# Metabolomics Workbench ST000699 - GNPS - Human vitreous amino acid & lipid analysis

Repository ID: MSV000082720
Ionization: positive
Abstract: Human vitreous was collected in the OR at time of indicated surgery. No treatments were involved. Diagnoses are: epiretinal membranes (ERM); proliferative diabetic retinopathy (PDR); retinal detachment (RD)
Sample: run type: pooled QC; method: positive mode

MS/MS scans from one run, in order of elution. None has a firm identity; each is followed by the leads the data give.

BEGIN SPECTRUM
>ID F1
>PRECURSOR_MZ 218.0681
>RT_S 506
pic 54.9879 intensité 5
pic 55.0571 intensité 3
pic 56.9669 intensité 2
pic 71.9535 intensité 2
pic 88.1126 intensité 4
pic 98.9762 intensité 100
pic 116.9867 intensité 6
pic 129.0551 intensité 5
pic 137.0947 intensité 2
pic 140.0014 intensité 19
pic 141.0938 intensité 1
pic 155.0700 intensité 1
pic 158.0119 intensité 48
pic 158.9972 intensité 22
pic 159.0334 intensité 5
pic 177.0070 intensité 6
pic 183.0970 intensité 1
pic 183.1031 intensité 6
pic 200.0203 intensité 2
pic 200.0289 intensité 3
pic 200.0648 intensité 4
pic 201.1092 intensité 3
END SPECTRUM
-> Probably not a sample metabolite as such: calcium adduct ion, CaC7H16NO4+. Confidence 0.62.

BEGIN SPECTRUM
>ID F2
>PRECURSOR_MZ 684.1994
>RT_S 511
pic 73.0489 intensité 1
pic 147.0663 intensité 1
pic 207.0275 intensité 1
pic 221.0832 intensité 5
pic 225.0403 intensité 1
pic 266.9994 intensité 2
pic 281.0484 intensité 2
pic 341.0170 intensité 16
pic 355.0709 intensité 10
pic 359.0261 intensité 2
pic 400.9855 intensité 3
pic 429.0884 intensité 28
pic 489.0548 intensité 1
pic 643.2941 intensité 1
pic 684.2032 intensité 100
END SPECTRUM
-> Reads as siloxane background ion. Confidence 0.95.

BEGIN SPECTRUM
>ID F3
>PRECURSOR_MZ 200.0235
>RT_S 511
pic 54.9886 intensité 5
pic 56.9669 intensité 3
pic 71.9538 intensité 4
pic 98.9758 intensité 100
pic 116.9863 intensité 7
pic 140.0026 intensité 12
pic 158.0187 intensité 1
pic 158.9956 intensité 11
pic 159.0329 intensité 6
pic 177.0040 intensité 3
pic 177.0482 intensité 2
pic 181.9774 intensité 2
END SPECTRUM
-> Probably not a sample metabolite as such: calcium adduct ion, CaC6H10NO4+. Confidence 0.80.

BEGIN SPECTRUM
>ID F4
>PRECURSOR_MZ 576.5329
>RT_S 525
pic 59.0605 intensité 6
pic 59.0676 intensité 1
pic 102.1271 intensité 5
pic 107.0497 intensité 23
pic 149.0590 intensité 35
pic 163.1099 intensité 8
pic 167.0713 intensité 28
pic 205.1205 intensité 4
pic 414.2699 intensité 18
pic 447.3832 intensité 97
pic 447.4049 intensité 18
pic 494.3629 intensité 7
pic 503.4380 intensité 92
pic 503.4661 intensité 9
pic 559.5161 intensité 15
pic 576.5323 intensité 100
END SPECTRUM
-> [M+NH4]+ of C37H66O3; a weak lead is icosyl 3-(3,5-ditert-butyl-4-hydroxyphenyl)propanoate, CCCCCCCCCCCCCCCCCCCCOC(=O)CCc1cc(C(C)(C)C)c(O)c(C(C)(C)C)c1 or something close to it. Confidence 0.54.
Structure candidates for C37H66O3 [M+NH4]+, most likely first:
- icosyl 3-(3,5-ditert-butyl-4-hydroxyphenyl)propanoate, CCCCCCCCCCCCCCCCCCCCOC(=O)CCc1cc(C(C)(C)C)c(O)c(C(C)(C)C)c1 (0.54)
- CCCCCCCCCCCCCCc1c(CCC(=O)OCCCCCCCCCC)ccc(O)c1C(C)(C)C (0.04)
- icosan-9-yl 3-(3,5-ditert-butyl-4-hydroxyphenyl)propanoate, CCCCCCCCCCCC(CCCCCCCC)OC(=O)CCc1cc(C(C)(C)C)c(O)c(C(C)(C)C)c1 (0.03)
- something else (0.39)
Assigned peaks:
- 576.5323 = precursor
- 447.4049 = C29H53NO2+•
- 447.3832 = C29H51O3+
- 167.0713 = C9H11O3+
- 149.0590 = C9H9O2+
- 107.0497 = C7H7O+

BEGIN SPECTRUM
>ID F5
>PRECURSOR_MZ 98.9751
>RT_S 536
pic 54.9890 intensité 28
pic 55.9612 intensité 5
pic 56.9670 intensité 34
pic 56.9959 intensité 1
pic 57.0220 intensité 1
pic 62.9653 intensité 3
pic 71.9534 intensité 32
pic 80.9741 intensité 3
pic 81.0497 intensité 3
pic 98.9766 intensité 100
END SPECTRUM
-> Reads as inorganic or metal-containing ion. Confidence 0.80.

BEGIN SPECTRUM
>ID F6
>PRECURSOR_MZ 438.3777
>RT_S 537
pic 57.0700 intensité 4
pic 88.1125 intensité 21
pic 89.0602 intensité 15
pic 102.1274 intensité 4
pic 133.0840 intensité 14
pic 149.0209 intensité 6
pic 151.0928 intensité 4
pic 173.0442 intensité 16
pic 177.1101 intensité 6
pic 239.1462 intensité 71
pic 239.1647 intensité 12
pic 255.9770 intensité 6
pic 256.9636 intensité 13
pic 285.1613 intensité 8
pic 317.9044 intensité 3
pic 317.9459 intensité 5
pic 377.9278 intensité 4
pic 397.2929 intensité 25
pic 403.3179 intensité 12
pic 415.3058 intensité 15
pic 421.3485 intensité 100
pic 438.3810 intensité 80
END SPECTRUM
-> Ion formula probably C23H52NO6+. The call may need more than this one scan.

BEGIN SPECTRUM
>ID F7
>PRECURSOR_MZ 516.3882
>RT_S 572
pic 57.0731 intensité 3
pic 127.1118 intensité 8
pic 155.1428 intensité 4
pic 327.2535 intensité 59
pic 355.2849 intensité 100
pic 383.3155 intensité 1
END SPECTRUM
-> Candidate ion formulas, none certain: C28H54NO7+ 0.67. Assuming C28H54NO7+: main product ions: 355.2849 C21H39O4+, 327.2535 C19H35O4+, 127.1118 C8H15O+. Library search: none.

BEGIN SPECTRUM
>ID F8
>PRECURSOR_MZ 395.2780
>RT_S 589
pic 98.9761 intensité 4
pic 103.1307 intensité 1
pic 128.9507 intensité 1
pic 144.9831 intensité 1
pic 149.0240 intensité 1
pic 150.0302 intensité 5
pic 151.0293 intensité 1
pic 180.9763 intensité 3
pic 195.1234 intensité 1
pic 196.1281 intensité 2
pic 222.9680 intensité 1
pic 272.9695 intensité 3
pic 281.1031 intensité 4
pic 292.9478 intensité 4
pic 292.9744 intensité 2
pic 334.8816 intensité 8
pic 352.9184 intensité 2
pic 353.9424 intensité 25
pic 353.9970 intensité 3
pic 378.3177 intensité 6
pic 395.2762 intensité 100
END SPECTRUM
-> Ion formula probably C21H40NaO5+. Another ion of the same compound would help confirm this.

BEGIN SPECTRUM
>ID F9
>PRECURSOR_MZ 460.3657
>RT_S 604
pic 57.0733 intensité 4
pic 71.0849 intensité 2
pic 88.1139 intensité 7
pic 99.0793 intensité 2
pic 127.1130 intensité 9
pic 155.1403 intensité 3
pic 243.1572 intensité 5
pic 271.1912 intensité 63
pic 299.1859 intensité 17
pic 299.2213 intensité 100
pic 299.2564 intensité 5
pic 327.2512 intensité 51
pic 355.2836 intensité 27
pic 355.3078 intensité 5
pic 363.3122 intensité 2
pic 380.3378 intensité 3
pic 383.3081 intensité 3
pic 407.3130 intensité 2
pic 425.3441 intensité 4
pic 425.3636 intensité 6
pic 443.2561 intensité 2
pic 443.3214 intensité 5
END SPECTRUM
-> Candidate ion formulas, none certain: C25H50NO6+ 0.10. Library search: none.

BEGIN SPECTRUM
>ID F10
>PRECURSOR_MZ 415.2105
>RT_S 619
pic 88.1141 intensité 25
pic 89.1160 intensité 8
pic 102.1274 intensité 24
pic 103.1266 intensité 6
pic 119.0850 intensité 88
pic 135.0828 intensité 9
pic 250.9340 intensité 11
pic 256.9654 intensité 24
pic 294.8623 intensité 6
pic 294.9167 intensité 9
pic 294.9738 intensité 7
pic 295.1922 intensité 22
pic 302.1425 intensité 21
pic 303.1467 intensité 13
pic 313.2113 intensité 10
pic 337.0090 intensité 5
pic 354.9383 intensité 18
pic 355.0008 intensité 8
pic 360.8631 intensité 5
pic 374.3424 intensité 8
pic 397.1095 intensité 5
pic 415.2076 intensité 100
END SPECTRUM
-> Ion formula probably C24H31O6+.

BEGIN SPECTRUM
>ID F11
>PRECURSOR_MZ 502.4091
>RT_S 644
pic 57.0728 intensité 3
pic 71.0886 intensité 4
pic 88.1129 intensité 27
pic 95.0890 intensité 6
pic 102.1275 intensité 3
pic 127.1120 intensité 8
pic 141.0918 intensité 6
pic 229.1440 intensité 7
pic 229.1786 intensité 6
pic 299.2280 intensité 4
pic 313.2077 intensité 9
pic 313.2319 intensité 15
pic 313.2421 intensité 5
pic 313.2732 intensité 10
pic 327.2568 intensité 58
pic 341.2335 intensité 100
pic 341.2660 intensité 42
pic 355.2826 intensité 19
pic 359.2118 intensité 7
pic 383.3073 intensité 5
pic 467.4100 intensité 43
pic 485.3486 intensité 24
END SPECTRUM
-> Low-mass fragments fit 141.0918 C8H13O2+, 88.1129 C5H14N+. No confident formula. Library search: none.

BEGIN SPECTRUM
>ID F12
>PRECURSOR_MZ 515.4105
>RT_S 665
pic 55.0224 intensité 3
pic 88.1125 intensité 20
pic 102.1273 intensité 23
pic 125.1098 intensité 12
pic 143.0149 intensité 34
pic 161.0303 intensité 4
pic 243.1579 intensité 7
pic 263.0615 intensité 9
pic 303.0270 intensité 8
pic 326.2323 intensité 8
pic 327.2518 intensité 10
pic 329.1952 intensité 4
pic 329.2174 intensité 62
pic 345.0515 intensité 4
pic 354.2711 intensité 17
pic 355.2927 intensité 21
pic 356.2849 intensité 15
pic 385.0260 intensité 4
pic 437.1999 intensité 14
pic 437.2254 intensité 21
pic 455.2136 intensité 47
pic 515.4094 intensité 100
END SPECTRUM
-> Low-mass fragments fit 102.1273 C6H16N+, 88.1125 C5H14N+. No confident formula. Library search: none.

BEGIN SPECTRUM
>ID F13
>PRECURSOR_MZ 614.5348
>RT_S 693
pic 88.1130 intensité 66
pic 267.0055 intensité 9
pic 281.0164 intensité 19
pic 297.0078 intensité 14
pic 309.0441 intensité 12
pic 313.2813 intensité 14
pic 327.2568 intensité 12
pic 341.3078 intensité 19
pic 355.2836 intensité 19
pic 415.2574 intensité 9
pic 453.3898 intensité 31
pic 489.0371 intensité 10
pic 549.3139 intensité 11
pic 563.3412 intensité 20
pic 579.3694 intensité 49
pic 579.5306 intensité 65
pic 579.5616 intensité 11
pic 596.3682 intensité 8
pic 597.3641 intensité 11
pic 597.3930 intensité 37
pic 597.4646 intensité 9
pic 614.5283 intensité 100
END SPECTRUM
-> Low-mass fragments fit 88.1130 C5H14N+. No confident formula. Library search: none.

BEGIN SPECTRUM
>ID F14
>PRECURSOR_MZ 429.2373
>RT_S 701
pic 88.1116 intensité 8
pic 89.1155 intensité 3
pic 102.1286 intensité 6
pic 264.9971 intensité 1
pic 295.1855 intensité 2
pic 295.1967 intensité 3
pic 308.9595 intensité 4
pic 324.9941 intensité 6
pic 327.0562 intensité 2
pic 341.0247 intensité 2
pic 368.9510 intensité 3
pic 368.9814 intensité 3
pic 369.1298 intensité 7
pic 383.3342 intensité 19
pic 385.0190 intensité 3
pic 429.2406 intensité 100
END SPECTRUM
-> Low-mass fragments fit 102.1286 C6H16N+, 88.1116 C5H14N+. No confident formula. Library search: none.

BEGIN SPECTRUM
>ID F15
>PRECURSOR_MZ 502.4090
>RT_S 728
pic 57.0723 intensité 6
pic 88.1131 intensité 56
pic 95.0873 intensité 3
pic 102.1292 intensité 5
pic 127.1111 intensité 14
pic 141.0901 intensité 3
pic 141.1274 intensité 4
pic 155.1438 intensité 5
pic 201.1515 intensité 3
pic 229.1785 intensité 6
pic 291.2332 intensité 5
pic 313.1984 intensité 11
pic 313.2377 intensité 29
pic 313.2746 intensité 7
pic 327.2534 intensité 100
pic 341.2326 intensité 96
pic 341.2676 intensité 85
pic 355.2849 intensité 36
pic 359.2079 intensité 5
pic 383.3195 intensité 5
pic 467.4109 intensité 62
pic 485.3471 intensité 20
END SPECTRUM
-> Candidate ion formulas, none certain: C28H56NO6+ 0.51. Assuming C28H56NO6+: fragment formulas: 355.2849 C21H39O4+, 341.2676 C20H37O4+, 327.2534 C19H35O4+, 313.2746 C19H37O3+, 313.2377 C18H33O4+, 229.1785 C13H25O3+, 155.1438 C10H19O+, 141.1274 C9H17O+, 127.1111 C8H15O+. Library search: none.

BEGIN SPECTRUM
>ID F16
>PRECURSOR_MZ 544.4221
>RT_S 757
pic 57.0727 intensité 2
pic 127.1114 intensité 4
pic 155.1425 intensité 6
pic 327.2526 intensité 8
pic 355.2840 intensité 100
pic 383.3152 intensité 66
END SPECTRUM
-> Ion formula probably C30H58NO7+.
Assigned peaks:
- 383.3152 = C23H43O4+
- 355.2840 = C21H39O4+
- 327.2526 = C19H35O4+
- 155.1425 = C10H19O+

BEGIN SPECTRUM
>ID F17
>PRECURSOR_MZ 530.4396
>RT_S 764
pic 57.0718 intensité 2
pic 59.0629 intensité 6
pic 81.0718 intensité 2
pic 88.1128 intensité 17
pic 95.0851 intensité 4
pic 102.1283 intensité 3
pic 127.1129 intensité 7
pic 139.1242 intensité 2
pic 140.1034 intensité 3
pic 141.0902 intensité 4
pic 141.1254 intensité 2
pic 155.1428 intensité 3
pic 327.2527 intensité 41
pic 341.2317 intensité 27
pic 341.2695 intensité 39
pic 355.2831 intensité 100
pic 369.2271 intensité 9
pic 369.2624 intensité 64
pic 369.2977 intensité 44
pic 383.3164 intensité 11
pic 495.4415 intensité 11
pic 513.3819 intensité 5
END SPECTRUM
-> Ion formula probably C30H60NO6+.
Assigned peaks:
- 383.3164 = C23H43O4+
- 369.2977 = C22H41O4+
- 355.2831 = C21H39O4+
- 341.2695 = C20H37O4+
- 327.2527 = C19H35O4+

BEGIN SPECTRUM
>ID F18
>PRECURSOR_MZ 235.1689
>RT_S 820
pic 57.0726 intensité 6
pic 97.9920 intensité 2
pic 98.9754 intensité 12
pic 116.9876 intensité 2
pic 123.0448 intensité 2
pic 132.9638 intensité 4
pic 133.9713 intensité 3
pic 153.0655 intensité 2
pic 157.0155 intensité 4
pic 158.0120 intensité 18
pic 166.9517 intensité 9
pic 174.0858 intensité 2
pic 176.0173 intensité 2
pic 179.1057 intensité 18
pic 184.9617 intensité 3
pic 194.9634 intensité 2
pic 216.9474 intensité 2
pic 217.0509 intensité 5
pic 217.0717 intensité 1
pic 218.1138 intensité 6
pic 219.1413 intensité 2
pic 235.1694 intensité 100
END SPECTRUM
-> Ion formula probably C15H23O2+. The call may need more than this one scan.

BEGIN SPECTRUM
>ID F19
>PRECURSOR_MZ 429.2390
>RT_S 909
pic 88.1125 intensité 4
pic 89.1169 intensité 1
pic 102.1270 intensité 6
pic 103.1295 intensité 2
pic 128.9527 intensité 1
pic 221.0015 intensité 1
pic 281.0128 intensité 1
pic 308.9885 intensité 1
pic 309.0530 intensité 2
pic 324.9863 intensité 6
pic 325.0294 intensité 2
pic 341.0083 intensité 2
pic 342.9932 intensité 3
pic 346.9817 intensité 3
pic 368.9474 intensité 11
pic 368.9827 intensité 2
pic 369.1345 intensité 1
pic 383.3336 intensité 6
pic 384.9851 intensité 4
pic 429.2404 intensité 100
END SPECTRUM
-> Low-mass fragments fit 102.1270 C6H16N+, 88.1125 C5H14N+. No confident formula. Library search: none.

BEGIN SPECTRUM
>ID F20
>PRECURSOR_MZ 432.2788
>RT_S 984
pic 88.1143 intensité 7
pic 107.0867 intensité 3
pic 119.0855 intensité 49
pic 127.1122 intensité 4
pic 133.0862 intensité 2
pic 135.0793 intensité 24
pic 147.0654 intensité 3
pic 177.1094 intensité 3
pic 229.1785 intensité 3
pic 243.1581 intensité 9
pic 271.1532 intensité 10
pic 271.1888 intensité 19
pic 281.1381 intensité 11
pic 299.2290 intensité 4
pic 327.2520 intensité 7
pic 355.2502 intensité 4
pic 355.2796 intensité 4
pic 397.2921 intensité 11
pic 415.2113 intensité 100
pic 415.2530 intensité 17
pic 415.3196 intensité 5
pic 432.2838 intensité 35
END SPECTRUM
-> Mass differences fit NH3 to 415.2530. Low-mass fragments fit 119.0855 C9H11+. No confident formula. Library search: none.

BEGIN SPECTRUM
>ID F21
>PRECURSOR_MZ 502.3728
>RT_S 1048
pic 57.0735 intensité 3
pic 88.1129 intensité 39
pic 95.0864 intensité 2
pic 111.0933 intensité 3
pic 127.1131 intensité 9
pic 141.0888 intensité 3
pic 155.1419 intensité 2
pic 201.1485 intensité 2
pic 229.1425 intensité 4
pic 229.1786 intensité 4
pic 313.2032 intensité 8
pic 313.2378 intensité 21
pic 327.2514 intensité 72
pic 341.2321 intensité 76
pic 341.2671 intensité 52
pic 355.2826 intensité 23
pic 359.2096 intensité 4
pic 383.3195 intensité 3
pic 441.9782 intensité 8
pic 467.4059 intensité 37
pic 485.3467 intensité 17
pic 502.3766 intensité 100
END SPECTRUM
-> Mass differences fit NH3 to 485.3467. Candidate ion formulas, none certain: C27H52NO7+ 0.87. Assuming C27H52NO7+: assigned ions: 485.3467 C27H49O7+, 355.2826 C21H39O4+, 341.2671 C20H37O4+, 341.2321 C19H33O5+, 327.2514 C19H35O4+, 313.2378 C18H33O4+, 229.1786 C13H25O3+, 229.1425 C12H21O4+. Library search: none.

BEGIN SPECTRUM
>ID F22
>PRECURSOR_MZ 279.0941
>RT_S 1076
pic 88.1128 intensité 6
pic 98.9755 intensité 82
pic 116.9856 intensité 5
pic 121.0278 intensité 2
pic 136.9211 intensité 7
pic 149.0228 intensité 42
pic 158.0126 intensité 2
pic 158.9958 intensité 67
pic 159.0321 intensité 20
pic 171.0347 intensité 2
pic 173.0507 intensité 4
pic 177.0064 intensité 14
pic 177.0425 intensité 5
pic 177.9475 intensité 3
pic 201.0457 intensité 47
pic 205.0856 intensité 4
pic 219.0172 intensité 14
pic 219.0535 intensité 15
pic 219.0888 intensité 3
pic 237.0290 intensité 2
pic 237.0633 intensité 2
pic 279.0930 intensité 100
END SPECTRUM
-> Composition C18H16OP+; not identified further. Some main peaks are unassigned, so the spectrum may be mixed.
